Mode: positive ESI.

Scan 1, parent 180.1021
79.0556=26  91.0552=28  106.0657=129(C7H8N+ (C3H6O2 lost))  107.0722=29  120.0794=206  121.0886=1000(C8H11N+•)
122.0923=112  134.0983=25  162.0877=36  180.1019=444(C10H14NO2+ (precursor))
Ion C10H14NO2+, likely [M+H]+ of C10H13NO2; structure open. Class: Pyridines and derivatives. A better scan would help confirm this. RT 0.9 min.

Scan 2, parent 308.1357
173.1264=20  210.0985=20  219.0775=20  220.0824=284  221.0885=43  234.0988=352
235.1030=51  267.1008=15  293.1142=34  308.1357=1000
No formula scored well. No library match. RT 0.9 min.

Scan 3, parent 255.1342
82.0644=75(C5H8N+ (C7H11NO4 lost))  84.0808=116(C5H10N+ (C7H9NO4 lost))  94.0647=68(C6H8N+ (C6H11NO4 lost))  120.0813=281(C8H10N+ (C4H9NO4 lost))  133.0883=161(C9H11N+•)  146.0954=83
148.1124=1000(C10H14N+ (C2H5NO4 lost))  158.0980=124  175.1225=227(C11H15N2+ (CH4O4 lost))  176.1078=65(C11H14NO+ (CH5NO3 lost))
Ion C12H19N2O4+, likely [M+H]+ of C12H18N2O4; structure open. RT 2.3 min.
Structure candidates for C12H18N2O4 [M+H]+, most likely first: pyrraline, NC(CCCCn1c(C=O)ccc1CO)C(=O)O, p=30%; something else, p=70%

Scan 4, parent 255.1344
84.0811=197(C5H10N+ (C7H9NO4 lost))  94.0645=147(C6H8N+ (C6H11NO4 lost))  120.0802=176(C8H10N+ (C4H9NO4 lost))  133.0864=86(C6H13O3+ (C6H6N2O lost))  146.0954=49  148.1118=1000(C10H14N+ (C2H5NO4 lost))
149.1154=149  158.0969=66(C11H12N+ (CH7NO4 lost))  163.1230=62(C10H15N2+ (C2H4O4 lost))  175.1231=226(C11H15N2+ (CH4O4 lost))
Ion C12H19N2O4+, likely [M+H]+ of C12H18N2O4; structure open. RT 2.3 min.
Structure candidates for C12H18N2O4 [M+H]+, most likely first: pyrraline, NC(CCCCn1c(C=O)ccc1CO)C(=O)O, p=30%; something else, p=70%

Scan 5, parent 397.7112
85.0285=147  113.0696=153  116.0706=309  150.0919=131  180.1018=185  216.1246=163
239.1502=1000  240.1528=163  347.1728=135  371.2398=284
Fragments with one fitting formula: 150.0919 C9H12NO+, 116.0706 C5H10NO2+, 85.0285 C4H5O2+. No formula scored well. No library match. RT 3.2 min.

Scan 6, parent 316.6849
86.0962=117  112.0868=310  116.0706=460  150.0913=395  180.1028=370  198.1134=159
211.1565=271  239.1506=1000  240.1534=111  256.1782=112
Fragments with one fitting formula: 116.0706 C5H10NO2+, 112.0868 C5H10N3+, 86.0962 C5H12N+. No formula scored well. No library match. RT 3.3 min.

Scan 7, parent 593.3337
343.1659=130(C19H23N2O4+)  344.1733=266(C19H24N2O4+•)  345.1812=594(C19H25N2O4+)  346.1850=126  468.2499=905(C26H34N3O5+ (C7H11NO lost))  469.2531=285
470.2643=389(C26H36N3O5+ (C7H9NO lost))  471.2685=113  591.3188=86  593.3337=1000(C33H45N4O6+ (precursor))
[M+H]+ of C33H44N4O6; best candidate, uncertain: Urobilinogen, CCC1=C(C)C(Cc2[nH]c(Cc3[nH]c(CC4NC(=O)C(C)=C4CC)c(C)c3CCC(=O)O)c(CCC(=O)O)c2C)NC1=O. Class: Tetrapyrroles and derivatives. RT 4.4 min.
Structure candidates for C33H44N4O6 [M+H]+, most likely first: Urobilinogen, CCC1=C(C)C(Cc2[nH]c(Cc3[nH]c(CC4NC(=O)C(C)=C4CC)c(C)c3CCC(=O)O)c(CCC(=O)O)c2C)NC1=O, p=59%; CCC=C(C)C(Cc1[nH]c(C=C2N=C(CC3NC(=O)C(C)=C3CC)C(C)=C2CCC(=O)O)c(CCC(=O)O)c1C)NC=O, p=4%; CCC1=C(C)C(Cc2[nH]c(Cc3[nH]c(CC4NC(=O)C(CC)=C4C)c(C)c3CCC(=O)O)c(CCC(=O)O)c2C)NC1=O, p=4%; something else, p=33%

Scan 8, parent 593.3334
343.1659=542(C19H23N2O4+)  344.1731=1000(C19H24N2O4+•)  345.1766=225  346.1797=26  468.2494=189(C26H34N3O5+ (C7H11NO lost))  469.2557=159(C26H35N3O5+•)
470.2607=46  591.3174=26  593.3329=320(C33H45N4O6+ (precursor))
Ion C33H45N4O6+, likely [M+H]+ of C33H44N4O6; structure open. Class: Tetrapyrroles and derivatives. RT 4.5 min.
Structure candidates for C33H44N4O6 [M+H]+, most likely first: CCC1=C(C)C(Cc2[nH]c(C=C3N=C(CC4NC(=O)C(C)C4CC)C(C)=C3CCC(=O)O)c(CCC(=O)O)c2C)NC1=O (in silico), p=16%; something else, p=84%

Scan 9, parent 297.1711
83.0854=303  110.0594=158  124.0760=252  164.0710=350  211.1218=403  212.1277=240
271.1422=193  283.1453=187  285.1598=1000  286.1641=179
Fragments with one fitting formula: 124.0760 C7H10NO+, 83.0854 C6H11+. No formula scored well. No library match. RT 4.5 min.

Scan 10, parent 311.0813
92.0495=129(C6H6N+)  108.0443=375(C6H6NO+)  154.0610=94(C6H8N3O2+ (C6H7NO2S lost))  155.0687=66  156.0113=383(C6H6NO2S+ (C6H9N3O2 lost))  156.0768=1000(C6H10N3O2+ (C6H5NO2S lost))
173.0585=83  218.0231=96(C6H8N3O4S+ (C6H7N lost))  245.1035=118(C12H13N4O2+ (H2O2S lost))  311.0807=190(C12H15N4O4S+ (precursor))
[M+H]+ of C12H14N4O4S, probably Sulfadimethoxine, COc1cc(NS(=O)(=O)c2ccc(N)cc2)nc(OC)n1. Class: Benzene and substituted derivatives. RT 4.6 min.
Structure candidates for C12H14N4O4S [M+H]+, most likely first: Sulfadimethoxine, COc1cc(NS(=O)(=O)c2ccc(N)cc2)nc(OC)n1, p=79%; sulphamoprine, COc1cc(OC)nc(NS(=O)(=O)c2ccc(N)cc2)n1, p=9%; Sulfadoxine, COc1ncnc(NS(=O)(=O)c2ccc(N)cc2)c1OC, p=5%; something else, p=7%

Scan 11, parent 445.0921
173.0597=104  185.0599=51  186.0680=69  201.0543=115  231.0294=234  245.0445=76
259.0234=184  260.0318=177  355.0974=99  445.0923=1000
Formula candidates: C17H21N2O10S+ (score 0.53, explains 97%). The first would be C17H20N2O10S as [M+H]+. If C17H21N2O10S+: assigned ions: 355.0974 C15H19N2O6S+, 231.0294 C12H7O5+, 173.0597 C11H9O2+. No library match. RT 5.1 min.

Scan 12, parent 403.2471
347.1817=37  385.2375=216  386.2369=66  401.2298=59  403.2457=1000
The ion is C22H36NaO5+. RT 5.3 min.

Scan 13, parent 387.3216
81.0699=77(C6H9+)  115.0863=1000(C5H11N2O+)  116.0705=486(C5H10NO2+)  133.0995=127  141.0647=84  158.0818=109(C7H12NO3+)
339.1559=132  352.2817=133  357.1661=291  370.2967=153(C21H40NO4+ (NH3 lost))
Tentatively 3-hydroxyhexadecanoyl ornithine, CCCCCCCCCCCCCC(O)CC(=O)NC(CCCN)C(=O)O or a related isomer (C21H42N2O4, [M+H]+). Class: Carboxylic acids and derivatives. RT 5.5 min.
Structure candidates for C21H42N2O4 [M+H]+, most likely first: 3-hydroxyhexadecanoyl ornithine, CCCCCCCCCCCCCC(O)CC(=O)NC(CCCN)C(=O)O, p=57%; something else, p=43%

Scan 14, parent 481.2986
135.1182=200  147.1167=208(C11H15+)  149.1321=177(C11H17+)  161.1327=258(C12H17+)  175.1486=216(C13H19+)  201.1648=315(C15H21+)
203.1790=209(C15H23+)  215.1803=454(C16H23+)  401.3434=1000  402.3459=441
Ion C27H45O5S+, likely [M+H-2H2O]+ of C27H48O7S; structure open. Class: Steroids and steroid derivatives. RT 6.0 min.

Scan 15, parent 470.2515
88.0393=74(C3H6NO2+)  98.9833=67(H4O4P+)  109.1023=69  155.0100=158(C3H8O5P+)  173.0210=135(C3H10O6P+)  184.0731=136(C5H15NO4P+)
211.2066=76(C14H27O+)  285.2432=1000(C17H33O3+ (C3H8NO6P lost))  286.2459=263  298.2388=88(C17H32NO3+ (C3H9O6P lost))
Likely the lipid LPS 14:0 (C20H40NO9P, [M+H]+). RT 6.0 min.

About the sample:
Organism: Kyphosus
MS platform: maXis
Extract: 50% MeOH/H2O
Material: gut digesta
Gut section: hindgut 1
Method: polar C18, ESI positive, DDA, maXis HD
Data set: Fishgut Samples from Kona June 2019
